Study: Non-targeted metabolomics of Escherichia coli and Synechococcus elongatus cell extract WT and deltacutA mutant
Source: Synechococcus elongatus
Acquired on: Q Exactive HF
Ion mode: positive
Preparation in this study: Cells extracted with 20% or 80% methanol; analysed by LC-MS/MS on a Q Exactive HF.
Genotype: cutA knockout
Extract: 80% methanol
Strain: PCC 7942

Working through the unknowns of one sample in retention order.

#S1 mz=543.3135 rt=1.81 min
- 70.066 / 59 [C4H8N+]
- 74.060 / 13 [C3H8NO+]
- 74.097 / 32 [C4H12N+]
- 86.025 / 4
- 97.102 / 5 [C7H13+]
- 155.082 / 8 [C7H11N2O2+]
- 187.108 / 100 [C8H15N2O3+]
- 217.117 / 7
- 303.337 / 5
- 335.169 / 5 [C11H23N6O6+]
Assignment: Ion formula probably C24H43N6O8+. The call may need more than this one scan. Estimated probability 0.68.

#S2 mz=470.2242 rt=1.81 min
- 70.066 / 100 [C4H8N+]
- 74.061 / 20 [C3H8NO+]
- 153.102 / 3
- 155.081 / 3
- 183.076 / 3
- 187.108 / 80 [C8H15N2O3+]
- 217.119 / 7 [C9H17N2O4+]
- 218.217 / 5
- 335.171 / 5
Assignment: Ion C20H32N5O8+, likely [M+H]+ of C20H31N5O8; structure open. Class: Polypeptides. Estimated probability 0.88.
Structure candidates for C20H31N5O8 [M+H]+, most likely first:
- CC(NC(=O)C1CCCN1C(=O)C(NC(=O)C(C)NC(=O)C1CCC(=O)N1)C(C)O)C(=O)O (in silico) 0.16
- other 0.84

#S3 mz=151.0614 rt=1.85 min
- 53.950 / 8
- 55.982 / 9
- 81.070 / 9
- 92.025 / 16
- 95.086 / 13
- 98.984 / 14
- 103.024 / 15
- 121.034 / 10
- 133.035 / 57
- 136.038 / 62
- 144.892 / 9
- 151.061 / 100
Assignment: Ion C6H7N4O+, likely [M+H]+ of C6H6N4O; structure open.

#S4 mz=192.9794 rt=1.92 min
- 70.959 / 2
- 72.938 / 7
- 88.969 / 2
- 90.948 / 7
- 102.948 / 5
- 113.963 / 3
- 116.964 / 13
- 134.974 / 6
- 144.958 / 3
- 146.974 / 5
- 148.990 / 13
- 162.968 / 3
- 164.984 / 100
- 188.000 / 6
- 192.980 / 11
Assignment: Likely inorganic or metal-containing ion. Estimated probability 0.80.

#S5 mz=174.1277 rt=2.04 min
- 55.085 / 3
- 57.034 / 4
- 57.071 / 4 [C4H9+]
- 68.002 / 3
- 70.063 / 3
- 89.964 / 4
- 118.065 / 11 [C8H8N+ (C4H8 lost)]
- 132.065 / 7
- 132.081 / 27 [C9H10N+ (C3H6 lost)]
- 144.081 / 3 [C10H10N+ (C2H6 lost)]
- 145.088 / 4 [C10H11N+•]
- 146.082 / 4
- 159.104 / 9 [C11H13N+•]
- 167.791 / 4
- 174.127 / 100 [precursor]
Assignment: [M+H]+ of C12H15N, probably 2,2,4-Trimethyl-1,2-dihydroquinoline, CC1=CC(C)(C)Nc2ccccc21. Estimated probability 0.80.
Structure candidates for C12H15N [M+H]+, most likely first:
- 2,2,4-Trimethyl-1,2-dihydroquinoline, CC1=CC(C)(C)Nc2ccccc21 0.80
- other 0.20

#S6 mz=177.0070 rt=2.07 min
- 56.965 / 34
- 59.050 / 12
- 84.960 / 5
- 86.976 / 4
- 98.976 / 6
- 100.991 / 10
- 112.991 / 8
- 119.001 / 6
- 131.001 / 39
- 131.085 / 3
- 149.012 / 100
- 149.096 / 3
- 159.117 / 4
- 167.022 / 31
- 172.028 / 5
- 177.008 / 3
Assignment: Likely calcium adduct ion: CaC4H9O5+. Estimated probability 0.97.

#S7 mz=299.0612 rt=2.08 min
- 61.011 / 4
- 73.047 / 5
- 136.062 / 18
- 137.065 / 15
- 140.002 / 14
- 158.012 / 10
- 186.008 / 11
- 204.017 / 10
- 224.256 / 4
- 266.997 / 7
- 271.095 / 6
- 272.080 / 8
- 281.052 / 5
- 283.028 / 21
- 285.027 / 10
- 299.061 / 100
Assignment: Likely metal adduct ion. This scan alone may not settle the call. Estimated probability 0.73.

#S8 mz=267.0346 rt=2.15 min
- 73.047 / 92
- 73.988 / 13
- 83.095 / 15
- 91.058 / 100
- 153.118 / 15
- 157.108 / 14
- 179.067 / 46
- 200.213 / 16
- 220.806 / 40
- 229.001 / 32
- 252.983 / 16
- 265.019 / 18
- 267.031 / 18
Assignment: Likely siloxane background ion. This scan alone may not settle the call. Estimated probability 0.93.

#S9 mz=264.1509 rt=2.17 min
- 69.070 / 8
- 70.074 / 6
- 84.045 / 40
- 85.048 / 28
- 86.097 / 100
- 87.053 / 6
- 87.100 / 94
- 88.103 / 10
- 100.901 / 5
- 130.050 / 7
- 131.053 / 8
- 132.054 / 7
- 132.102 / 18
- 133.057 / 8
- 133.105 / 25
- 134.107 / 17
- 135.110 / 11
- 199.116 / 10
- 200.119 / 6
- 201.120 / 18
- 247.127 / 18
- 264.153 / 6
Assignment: Neutral losses: C5H7NO3 to 135.110. By mass alone: 86.097 C5H12N+, 69.070 C5H9+. Possible markers: 86.097 (leucine or isoleucine immonium). No confident formula. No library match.

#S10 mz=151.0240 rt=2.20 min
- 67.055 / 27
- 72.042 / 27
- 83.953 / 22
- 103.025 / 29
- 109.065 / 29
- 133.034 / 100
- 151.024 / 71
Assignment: No confident formula. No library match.

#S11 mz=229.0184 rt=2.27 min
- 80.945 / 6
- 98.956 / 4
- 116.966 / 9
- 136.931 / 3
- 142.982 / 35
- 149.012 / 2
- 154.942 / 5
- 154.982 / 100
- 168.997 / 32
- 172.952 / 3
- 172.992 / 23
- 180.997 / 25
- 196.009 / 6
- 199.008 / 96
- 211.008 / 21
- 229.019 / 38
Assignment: Neutral losses: H2O to 211.008, CH2O to 199.008, C2H4O2 to 168.997. No confident formula. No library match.

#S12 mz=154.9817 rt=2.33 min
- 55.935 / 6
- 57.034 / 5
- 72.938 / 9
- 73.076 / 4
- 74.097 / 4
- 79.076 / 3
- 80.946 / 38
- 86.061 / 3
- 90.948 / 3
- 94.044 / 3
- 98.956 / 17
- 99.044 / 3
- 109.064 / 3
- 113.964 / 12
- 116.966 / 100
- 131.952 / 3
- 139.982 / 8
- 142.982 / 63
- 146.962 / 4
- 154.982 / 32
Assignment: Likely inorganic or metal-containing ion. Estimated probability 0.80.

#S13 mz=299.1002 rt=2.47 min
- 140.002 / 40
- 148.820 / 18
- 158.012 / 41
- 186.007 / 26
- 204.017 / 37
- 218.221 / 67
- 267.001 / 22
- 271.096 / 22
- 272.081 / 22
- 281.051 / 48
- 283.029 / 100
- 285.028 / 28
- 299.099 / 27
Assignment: Ion formula C11H20KN2O5+; adduct and structure open. Another ion of the same compound would help confirm this.

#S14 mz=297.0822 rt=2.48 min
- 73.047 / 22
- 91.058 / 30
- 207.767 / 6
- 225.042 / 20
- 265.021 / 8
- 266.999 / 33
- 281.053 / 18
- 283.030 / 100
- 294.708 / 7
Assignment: Likely iron adduct ion: FeC10H25O4S+. Estimated probability 0.68.

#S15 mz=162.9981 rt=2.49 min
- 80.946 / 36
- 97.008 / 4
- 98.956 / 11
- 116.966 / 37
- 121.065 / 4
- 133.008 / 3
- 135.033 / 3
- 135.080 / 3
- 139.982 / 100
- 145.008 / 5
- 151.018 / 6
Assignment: Likely inorganic or metal-containing ion. Estimated probability 0.80.

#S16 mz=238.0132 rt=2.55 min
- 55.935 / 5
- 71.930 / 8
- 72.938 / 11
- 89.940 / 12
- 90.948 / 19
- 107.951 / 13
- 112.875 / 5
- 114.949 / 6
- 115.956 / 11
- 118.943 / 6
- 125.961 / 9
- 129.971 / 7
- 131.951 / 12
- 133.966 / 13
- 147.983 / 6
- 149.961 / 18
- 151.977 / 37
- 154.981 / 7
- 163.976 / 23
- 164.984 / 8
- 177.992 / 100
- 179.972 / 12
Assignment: Likely inorganic or metal-containing ion. Estimated probability 0.80.

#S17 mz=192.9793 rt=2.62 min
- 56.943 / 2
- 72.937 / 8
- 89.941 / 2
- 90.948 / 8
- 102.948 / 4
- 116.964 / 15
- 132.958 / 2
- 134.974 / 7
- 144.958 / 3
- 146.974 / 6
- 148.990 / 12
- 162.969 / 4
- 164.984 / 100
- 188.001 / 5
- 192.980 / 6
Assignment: Likely inorganic or metal-containing ion. Estimated probability 0.80.

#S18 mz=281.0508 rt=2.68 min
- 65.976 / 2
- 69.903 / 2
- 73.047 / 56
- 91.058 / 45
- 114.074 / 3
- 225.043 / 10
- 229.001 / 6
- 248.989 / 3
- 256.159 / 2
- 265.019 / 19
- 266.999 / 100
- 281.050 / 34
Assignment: Likely siloxane background ion. Estimated probability 0.95.

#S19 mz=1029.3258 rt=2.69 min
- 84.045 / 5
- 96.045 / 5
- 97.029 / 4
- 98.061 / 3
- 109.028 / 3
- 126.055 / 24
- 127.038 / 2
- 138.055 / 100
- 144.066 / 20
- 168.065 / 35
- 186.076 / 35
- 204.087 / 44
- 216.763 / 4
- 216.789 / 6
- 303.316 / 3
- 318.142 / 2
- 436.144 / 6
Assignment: By mass alone: 168.065 C8H10NO3+, 144.066 C6H10NO3+, 138.055 C7H8NO2+, 126.055 C6H8NO2+. No confident formula. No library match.

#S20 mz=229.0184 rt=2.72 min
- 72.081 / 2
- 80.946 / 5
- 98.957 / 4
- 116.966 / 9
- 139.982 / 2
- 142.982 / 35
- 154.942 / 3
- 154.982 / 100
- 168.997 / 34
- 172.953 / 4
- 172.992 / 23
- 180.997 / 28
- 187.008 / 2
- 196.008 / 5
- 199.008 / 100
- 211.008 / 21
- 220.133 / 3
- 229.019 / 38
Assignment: Neutral losses: H2O to 211.008, CH2O to 199.008, C2H4O2 to 168.997. No confident formula. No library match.

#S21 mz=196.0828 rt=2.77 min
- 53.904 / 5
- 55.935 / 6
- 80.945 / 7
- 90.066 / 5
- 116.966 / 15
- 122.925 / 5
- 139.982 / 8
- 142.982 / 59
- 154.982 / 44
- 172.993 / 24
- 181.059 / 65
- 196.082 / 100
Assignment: Ion formula C7H10N5O2+; adduct and structure open. Possibly formed in the source.

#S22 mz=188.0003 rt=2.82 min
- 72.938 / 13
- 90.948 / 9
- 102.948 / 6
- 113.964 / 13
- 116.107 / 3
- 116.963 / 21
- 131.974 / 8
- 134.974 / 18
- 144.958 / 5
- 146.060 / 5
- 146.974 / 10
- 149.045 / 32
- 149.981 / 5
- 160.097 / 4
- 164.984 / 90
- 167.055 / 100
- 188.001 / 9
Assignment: Likely inorganic or metal-containing ion. Estimated probability 0.80.
